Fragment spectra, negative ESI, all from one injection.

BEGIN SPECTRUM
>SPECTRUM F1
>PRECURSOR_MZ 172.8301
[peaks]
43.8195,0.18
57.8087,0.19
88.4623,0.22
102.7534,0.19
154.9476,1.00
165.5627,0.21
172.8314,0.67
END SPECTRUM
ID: Likely inorganic or metal-containing ion. A better scan would help confirm this. The spectrum may be mixed. Observed at 4.5 min. CE 77.

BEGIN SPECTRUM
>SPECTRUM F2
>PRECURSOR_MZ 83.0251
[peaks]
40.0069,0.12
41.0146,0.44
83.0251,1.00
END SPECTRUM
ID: Ion C3H3N2O-, likely [M-H]- of C3H4N2O; structure open. Observed at 4.5 min. CE 77.
Candidates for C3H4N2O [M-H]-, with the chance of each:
- 45% N-cyanoacetamide, CC(=O)NC#N
- 55% other

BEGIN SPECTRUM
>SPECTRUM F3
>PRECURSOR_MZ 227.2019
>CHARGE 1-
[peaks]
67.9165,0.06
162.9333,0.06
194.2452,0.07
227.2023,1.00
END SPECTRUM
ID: Ion formula C14H27O2-; adduct and structure open. Observed at 4.5 min. CE 77.

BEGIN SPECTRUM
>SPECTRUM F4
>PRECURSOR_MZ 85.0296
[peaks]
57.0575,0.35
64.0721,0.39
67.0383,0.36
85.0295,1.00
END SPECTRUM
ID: Ion formula C4H5O2-; adduct and structure open. Much of the strong signal is not assigned to this ion. Observed at 4.5 min. CE 77.

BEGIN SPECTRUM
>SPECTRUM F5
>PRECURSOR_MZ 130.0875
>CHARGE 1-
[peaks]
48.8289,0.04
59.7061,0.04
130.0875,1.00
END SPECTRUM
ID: Ion formula C6H12NO2-; adduct and structure open. A better scan would help confirm this. Observed at 4.5 min. CE 77.

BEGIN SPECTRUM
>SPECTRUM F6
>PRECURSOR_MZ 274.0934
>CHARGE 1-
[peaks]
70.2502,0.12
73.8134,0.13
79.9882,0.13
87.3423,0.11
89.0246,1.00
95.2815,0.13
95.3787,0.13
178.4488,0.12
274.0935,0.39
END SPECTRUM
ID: Ion C11H16NO7-, likely [M-H]- of C11H17NO7; structure open. A better scan would help confirm this. Observed at 4.5 min. CE 77.
Candidates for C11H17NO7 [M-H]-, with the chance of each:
- 39% CC(O)=NC1C2OCC(O2)C(O)C1OC(C)C(=O)O
- 7% CC(=O)NC1C2COC(O2)C(O)C1OC(C)C(=O)O
- 54% other

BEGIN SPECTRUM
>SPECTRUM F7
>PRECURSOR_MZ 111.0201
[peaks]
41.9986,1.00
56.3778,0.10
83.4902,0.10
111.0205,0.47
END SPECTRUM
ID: Ion formula C4H3N2O2-; adduct and structure open. A better scan would help confirm this. Observed at 4.5 min. CE 77.

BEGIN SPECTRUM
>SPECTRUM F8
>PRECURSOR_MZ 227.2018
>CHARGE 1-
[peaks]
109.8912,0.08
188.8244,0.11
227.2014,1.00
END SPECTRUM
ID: Ion formula C14H27O2-; adduct and structure open. A better scan would help confirm this. Observed at 4.6 min. CE 77.

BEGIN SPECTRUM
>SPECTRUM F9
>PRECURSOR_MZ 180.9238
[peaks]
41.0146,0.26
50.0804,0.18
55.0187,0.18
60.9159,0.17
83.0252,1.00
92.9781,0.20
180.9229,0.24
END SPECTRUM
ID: Unknown. Observed at 4.5 min. CE 77.

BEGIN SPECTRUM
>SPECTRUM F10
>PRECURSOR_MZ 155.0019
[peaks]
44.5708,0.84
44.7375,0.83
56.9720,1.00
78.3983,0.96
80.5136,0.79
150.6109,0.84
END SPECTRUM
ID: Ion formula probably C3H7O5S-. A better scan would help confirm this. Much of the strong signal is not assigned to this ion. Observed at 4.5 min. CE 77.

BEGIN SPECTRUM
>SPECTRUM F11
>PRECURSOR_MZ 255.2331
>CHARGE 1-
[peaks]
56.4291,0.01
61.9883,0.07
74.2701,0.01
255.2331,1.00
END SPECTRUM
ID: Ion formula C16H31O2-; adduct and structure open. A better scan would help confirm this. Observed at 4.6 min. CE 77.

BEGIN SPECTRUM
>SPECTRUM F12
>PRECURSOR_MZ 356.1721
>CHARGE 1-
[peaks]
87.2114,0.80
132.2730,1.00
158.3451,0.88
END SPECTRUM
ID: Ion formula probably C17H26NO7-. A better scan would help confirm this. Much of the strong signal is not assigned to this ion. Observed at 4.5 min. CE 77.

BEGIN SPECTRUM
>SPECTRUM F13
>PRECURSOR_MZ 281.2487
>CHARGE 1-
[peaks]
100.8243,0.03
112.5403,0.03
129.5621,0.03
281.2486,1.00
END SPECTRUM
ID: Ion formula C18H33O2-; adduct and structure open. A better scan would help confirm this. Observed at 4.5 min. CE 77.

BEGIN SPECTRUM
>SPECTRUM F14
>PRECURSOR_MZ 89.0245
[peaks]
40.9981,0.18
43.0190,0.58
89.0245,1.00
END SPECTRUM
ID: Ion formula C3H5O3-; adduct and structure open. A better scan would help confirm this. Observed at 4.5 min. CE 77.

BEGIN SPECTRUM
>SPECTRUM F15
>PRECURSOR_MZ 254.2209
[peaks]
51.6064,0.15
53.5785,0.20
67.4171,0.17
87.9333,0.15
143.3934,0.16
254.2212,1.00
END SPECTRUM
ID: Ion formula probably C16H29O2-. What was isolated is the M+1 isotope of that ion. Observed at 4.5 min. CE 77.

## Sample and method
Species: Escherichia coli
Acquired on: Thermo Orbitrap Exploris 240
Strain: clinical isolate
Dose: 4x MIC
Material: bacterial cell pellet
Time: 0 h
Project: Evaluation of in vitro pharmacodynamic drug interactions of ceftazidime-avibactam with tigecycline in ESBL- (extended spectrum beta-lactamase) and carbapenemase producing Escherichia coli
